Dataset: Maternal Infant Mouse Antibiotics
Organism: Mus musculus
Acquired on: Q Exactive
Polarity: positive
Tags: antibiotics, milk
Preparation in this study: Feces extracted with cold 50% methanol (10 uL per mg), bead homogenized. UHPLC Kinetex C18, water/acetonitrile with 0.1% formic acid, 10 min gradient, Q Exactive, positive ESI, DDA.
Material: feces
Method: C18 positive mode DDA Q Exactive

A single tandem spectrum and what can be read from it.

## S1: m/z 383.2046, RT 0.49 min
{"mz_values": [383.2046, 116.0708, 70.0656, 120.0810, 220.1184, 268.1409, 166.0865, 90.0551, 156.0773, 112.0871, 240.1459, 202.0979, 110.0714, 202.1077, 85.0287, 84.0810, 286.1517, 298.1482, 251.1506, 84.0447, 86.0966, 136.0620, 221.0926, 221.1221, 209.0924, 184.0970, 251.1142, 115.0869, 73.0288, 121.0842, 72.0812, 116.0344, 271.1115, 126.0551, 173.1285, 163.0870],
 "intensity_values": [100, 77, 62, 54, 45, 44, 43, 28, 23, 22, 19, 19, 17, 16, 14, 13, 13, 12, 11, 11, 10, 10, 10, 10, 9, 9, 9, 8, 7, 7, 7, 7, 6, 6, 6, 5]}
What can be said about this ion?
Small ions: 166.0865 C9H12NO2+, 156.0773 C6H10N3O2+, 120.0810 C8H10N+, 116.0708 C5H10NO2+, 112.0871 C5H10N3+, 110.0714 C5H8N3+, 90.0551 C3H8NO2+, 70.0656 C4H8N+. Formula candidates: C16H27N6O5+ (score 0.41, explains 97%).
